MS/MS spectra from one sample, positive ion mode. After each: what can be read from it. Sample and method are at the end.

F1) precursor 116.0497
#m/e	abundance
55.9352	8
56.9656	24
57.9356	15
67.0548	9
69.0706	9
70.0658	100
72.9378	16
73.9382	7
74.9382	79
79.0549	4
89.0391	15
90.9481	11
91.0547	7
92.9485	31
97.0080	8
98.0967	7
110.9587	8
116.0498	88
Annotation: Ion formula probably C8H6N+. May be an in-source fragment. Some main peaks are unassigned, so the spectrum may be mixed. It comes off at 184 s.

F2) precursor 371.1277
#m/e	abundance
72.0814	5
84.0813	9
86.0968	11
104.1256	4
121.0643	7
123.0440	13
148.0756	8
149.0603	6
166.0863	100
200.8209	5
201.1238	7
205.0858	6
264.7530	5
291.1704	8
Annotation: Small ions: 148.0756 C9H10NO+, 123.0440 C7H7O2+, 86.0968 C5H12N+, 84.0813 C5H10N+. Ranked ion formulas (unconfirmed): C16H23N2O6S+, score 0.10. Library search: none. It comes off at 182 s.

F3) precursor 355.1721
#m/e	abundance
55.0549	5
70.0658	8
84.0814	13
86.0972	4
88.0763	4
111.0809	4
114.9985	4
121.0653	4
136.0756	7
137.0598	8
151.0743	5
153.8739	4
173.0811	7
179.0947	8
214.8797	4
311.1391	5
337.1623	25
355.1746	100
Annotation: Neutral losses: H2O to 337.1623. Small ions: 173.0811 C8H13O4+, 137.0598 C8H9O2+, 136.0756 C8H10NO+, 121.0653 C8H9O+, 111.0809 C7H11O+, 88.0763 C4H10NO+, 84.0814 C5H10N+. No formula scored well. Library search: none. It comes off at 177 s.

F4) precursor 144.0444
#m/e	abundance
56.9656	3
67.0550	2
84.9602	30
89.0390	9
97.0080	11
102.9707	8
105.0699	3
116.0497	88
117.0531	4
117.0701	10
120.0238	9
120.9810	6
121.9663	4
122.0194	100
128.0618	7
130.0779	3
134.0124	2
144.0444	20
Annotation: The ion is C9H6NO+. It comes off at 182 s.

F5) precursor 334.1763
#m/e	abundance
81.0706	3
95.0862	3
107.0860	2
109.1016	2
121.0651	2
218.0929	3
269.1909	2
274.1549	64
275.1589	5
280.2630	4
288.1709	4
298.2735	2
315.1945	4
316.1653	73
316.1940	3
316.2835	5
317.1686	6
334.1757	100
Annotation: Ion formula probably C17H24N3O4+. (p = 0.54). It comes off at 180 s.
Peak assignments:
334.1757 C17H24N3O4+ (precursor)
316.1653 C17H22N3O3+ (H2O lost)
288.1709 C16H22N3O2+ (CH2O2 lost)
274.1549 C15H20N3O2+ (C2H4O2 lost)
95.0862 C7H11+

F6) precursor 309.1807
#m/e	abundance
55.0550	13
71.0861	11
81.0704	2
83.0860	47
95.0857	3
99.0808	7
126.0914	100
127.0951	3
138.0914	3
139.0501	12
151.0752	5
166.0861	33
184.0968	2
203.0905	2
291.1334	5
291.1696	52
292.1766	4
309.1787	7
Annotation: Ion formula probably C16H25N2O4+. This spectrum alone may not be enough to confirm it. (p = 0.59). It comes off at 187 s.
Peak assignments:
309.1787 C16H25N2O4+ (precursor)
166.0861 C9H12NO2+ (C7H13NO2 lost)
151.0752 C9H11O2+ (C7H14N2O2 lost)
139.0501 C6H7N2O2+ (C10H18O2 lost)
126.0914 C7H12NO+ (C9H13NO3 lost)
99.0808 C6H11O+
83.0860 C6H11+
71.0861 C5H11+
55.0550 C4H7+

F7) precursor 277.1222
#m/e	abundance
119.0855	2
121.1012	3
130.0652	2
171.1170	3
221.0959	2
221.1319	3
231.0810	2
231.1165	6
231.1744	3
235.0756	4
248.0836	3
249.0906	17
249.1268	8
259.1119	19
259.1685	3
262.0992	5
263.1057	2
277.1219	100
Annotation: Neutral losses: H2O to 259.1119, CO to 249.1268, C2H4 to 249.0906, CH2O2 to 231.1165. Small ions: 171.1170 C13H15+, 130.0652 C9H8N+, 121.1012 C9H13+, 119.0855 C9H11+. No formula scored well. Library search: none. It comes off at 181 s.

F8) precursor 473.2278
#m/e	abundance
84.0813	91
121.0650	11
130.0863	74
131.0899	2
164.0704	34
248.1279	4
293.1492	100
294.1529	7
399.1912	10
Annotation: Ranked ion formulas (unconfirmed): C25H33N2O7+, score 0.77. Assuming C25H33N2O7+: main product ions: 399.1912 C22H27N2O5+, 293.1492 C15H21N2O4+, 164.0704 C9H10NO2+, 130.0863 C6H12NO2+, 121.0650 C8H9O+, 84.0813 C5H10N+. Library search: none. It comes off at 188 s.

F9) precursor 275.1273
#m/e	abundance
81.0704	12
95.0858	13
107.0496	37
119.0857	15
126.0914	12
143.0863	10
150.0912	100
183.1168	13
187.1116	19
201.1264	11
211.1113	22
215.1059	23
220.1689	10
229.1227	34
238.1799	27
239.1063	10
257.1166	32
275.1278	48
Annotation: Ion formula probably C16H19O4+. (p = 0.73). It comes off at 186 s.
Peak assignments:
275.1278 C16H19O4+ (precursor)
257.1166 C16H17O3+ (H2O lost)
239.1063 C16H15O2+ (2 H2O lost)
229.1227 C15H17O2+ (CH2O2 lost)
211.1113 C15H15O+ (CH2O2 + H2O lost)
187.1116 C13H15O+ (C3H4O3 lost)
183.1168 C14H15+ (C2H4O4 lost)
143.0863 C11H11+ (C5H8O4 lost)
119.0857 C9H11+ (C7H8O4 lost)
107.0496 C7H7O+ (C9H12O3 lost)
95.0858 C7H11+ (C9H8O4 lost)
81.0704 C6H9+ (C10H10O4 lost)

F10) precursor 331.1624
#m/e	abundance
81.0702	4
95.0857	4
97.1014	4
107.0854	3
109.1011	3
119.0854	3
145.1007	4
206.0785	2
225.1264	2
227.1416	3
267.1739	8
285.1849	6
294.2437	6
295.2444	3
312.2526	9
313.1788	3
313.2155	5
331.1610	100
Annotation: Small ions: 119.0854 C9H11+, 109.1011 C8H13+, 107.0854 C8H11+, 97.1014 C7H13+, 95.0857 C7H11+, 81.0702 C6H9+. No formula scored well. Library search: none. It comes off at 187 s.

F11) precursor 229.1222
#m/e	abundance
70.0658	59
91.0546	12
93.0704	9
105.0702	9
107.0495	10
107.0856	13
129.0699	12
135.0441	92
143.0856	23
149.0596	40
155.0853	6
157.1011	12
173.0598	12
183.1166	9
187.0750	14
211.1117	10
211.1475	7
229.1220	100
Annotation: Neutral losses: H2O to 211.1117, C3H6 to 187.0750, C4H8 to 173.0598. Small ions: 157.1011 C12H13+, 155.0853 C12H11+, 143.0856 C11H11+, 129.0699 C10H9+, 107.0856 C8H11+, 107.0495 C7H7O+, 105.0702 C8H9+, 93.0704 C7H9+, 91.0546 C7H7+. No formula scored well. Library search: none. It comes off at 180 s.

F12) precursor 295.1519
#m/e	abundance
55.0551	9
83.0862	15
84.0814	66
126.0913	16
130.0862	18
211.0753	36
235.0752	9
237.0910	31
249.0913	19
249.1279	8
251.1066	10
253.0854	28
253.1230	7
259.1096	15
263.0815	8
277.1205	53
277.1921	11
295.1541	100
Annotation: Small ions: 130.0862 C6H12NO2+, 126.0913 C7H12NO+, 84.0814 C5H10N+. No formula scored well. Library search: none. It comes off at 181 s.

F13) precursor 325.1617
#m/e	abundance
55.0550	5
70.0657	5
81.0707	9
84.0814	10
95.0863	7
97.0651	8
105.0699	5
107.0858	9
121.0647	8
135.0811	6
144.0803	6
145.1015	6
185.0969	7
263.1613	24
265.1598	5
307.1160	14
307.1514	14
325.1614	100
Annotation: Neutral losses: H2O to 307.1514. Small ions: 145.1015 C11H13+, 121.0647 C8H9O+, 107.0858 C8H11+, 105.0699 C8H9+, 97.0651 C6H9O+. No formula scored well. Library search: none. It comes off at 178 s.

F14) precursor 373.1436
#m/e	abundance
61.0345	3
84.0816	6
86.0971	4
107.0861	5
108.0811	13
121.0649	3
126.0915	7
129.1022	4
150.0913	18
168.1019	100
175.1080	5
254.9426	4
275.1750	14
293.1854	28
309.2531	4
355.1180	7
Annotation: Small ions: 150.0913 C9H12NO+, 126.0915 C7H12NO+, 108.0811 C7H10N+, 107.0861 C8H11+. No formula scored well. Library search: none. It comes off at 188 s.

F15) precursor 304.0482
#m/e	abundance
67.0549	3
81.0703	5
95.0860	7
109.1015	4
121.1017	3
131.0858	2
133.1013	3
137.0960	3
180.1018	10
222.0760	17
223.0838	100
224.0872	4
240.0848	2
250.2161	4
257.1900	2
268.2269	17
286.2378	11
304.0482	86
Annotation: Ranked ion formulas (unconfirmed): C11H14NO7S+, score 0.67. Top candidate: [M+H]+ of C11H13NO7S. Assuming C11H14NO7S+: assigned ions: 222.0760 C11H12NO4+, 180.1018 C10H14NO2+, 109.1015 C8H13+, 95.0860 C7H11+, 81.0703 C6H9+. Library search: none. It comes off at 185 s.

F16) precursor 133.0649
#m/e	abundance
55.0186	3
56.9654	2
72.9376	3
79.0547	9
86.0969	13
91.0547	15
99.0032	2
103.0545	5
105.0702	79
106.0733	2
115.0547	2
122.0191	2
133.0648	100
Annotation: Neutral losses: CO to 105.0702, C2H2O to 91.0547. Small ions: 105.0702 C8H9+, 103.0545 C8H7+, 91.0547 C7H7+, 86.0969 C5H12N+, 79.0547 C6H7+. No formula scored well. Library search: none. It comes off at 185 s.

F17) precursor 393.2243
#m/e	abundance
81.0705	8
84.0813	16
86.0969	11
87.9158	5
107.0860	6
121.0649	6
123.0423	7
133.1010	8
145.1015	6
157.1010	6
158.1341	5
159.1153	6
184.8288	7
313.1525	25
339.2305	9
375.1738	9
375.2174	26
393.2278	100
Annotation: Small ions: 157.1010 C12H13+, 145.1015 C11H13+, 133.1010 C10H13+, 121.0649 C8H9O+, 107.0860 C8H11+, 86.0969 C5H12N+, 84.0813 C5H10N+, 81.0705 C6H9+. No formula scored well. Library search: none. It comes off at 186 s.

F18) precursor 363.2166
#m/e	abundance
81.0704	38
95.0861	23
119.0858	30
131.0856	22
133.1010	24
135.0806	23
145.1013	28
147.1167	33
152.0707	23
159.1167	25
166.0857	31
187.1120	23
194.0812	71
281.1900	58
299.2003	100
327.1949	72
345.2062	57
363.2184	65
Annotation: Neutral losses: H2O to 345.2062, CH2O2 + H2O to 299.2003. Small ions: 159.1167 C12H15+, 152.0707 C8H10NO2+, 147.1167 C11H15+, 145.1013 C11H13+, 135.0806 C9H11O+, 133.1010 C10H13+, 131.0856 C10H11+, 119.0858 C9H11+, 95.0861 C7H11+, 81.0704 C6H9+. No formula scored well. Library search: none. It comes off at 175 s.

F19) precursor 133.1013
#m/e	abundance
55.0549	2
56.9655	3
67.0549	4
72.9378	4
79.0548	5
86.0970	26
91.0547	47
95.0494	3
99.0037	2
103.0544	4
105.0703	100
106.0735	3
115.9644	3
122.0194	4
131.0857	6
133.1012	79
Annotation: Neutral losses: C2H4 to 105.0703, C3H6 to 91.0547. Small ions: 131.0857 C10H11+, 105.0703 C8H9+, 91.0547 C7H7+, 79.0548 C6H7+. No formula scored well. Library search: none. It comes off at 177 s.

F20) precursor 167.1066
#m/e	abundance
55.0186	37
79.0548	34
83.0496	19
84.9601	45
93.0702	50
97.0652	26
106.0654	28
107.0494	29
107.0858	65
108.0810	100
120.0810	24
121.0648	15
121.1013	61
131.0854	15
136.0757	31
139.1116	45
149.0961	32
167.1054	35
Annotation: Neutral losses: H2O to 149.0961, CO to 139.1116, CH2O2 to 121.1013, C2H4O2 to 107.0858. Small ions: 149.0961 C10H13O+, 139.1116 C9H15O+, 136.0757 C8H10NO+, 121.1013 C9H13+, 121.0648 C8H9O+, 120.0810 C8H10N+, 108.0810 C7H10N+, 107.0858 C8H11+, 107.0494 C7H7O+, 106.0654 C7H8N+, 97.0652 C6H9O+, 93.0702 C7H9+, 83.0496 C5H7O+. No formula scored well. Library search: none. It comes off at 184 s.

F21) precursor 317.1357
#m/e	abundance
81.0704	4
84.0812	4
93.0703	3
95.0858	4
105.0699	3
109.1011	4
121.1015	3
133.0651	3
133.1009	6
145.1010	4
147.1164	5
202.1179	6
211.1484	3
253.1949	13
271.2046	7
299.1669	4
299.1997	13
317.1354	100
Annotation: Small ions: 145.1010 C11H13+, 133.1009 C10H13+, 121.1015 C9H13+, 109.1011 C8H13+, 105.0699 C8H9+, 95.0858 C7H11+, 93.0703 C7H9+, 84.0812 C5H10N+, 81.0704 C6H9+. No formula scored well. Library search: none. It comes off at 184 s.

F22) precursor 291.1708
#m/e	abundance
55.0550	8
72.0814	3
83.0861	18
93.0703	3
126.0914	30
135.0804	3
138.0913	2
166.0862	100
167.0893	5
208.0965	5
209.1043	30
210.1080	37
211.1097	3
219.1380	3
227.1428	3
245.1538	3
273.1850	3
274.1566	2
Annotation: Small ions: 126.0914 C7H12NO+, 83.0861 C6H11+. No formula scored well. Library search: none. It comes off at 186 s.

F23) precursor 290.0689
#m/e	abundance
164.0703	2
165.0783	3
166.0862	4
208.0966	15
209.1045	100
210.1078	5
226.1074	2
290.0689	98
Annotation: Ranked ion formulas (unconfirmed): C11H16NO6S+, score 0.87. Top candidate: [M+H]+ of C11H15NO6S. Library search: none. It comes off at 188 s.

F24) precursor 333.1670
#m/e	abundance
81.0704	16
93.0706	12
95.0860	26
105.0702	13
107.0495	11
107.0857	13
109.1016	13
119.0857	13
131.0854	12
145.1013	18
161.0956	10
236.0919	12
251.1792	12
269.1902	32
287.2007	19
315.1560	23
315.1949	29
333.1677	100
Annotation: Ion C17H26NaO5+, likely [M+Na]+ of C17H26O5; structure open. (p = 0.71). It comes off at 184 s.
Peak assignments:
333.1677 C17H26NaO5+ (precursor)
161.0956 C11H13O+ (C6H13NaO4 lost)
145.1013 C11H13+ (C6H13NaO5 lost)
131.0854 C10H11+
119.0857 C9H11+
109.1016 C8H13+
107.0857 C8H11+
107.0495 C7H7O+
105.0702 C8H9+
95.0860 C7H11+
93.0706 C7H9+
81.0704 C6H9+

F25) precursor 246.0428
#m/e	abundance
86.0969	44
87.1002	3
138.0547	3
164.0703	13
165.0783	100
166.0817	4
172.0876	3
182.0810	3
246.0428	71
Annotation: Ranked ion formulas (unconfirmed): C9H12NO5S+, score 0.77. Top candidate: [M+H]+ of C9H11NO5S. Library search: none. It comes off at 186 s.

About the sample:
Source: Rattus norvegicus
Instrument: Q Exactive
Study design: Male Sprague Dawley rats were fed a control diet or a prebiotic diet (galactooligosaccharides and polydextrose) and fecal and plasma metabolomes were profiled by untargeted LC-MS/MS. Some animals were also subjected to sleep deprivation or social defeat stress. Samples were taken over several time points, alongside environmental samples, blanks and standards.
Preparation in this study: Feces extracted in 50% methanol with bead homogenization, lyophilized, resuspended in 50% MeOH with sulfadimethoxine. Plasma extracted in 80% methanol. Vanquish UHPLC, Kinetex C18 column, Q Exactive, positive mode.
Material: feces
Extract: methanol-water methanol-water (1:1)
Treatment: control diet
Latitude and longitude as deposited: 42.06 N, 87.67 W
Strain: Sprague Dawley
Method: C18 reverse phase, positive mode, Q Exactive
Time: time point 2
Project: ONR Primary - Stool and Plasma
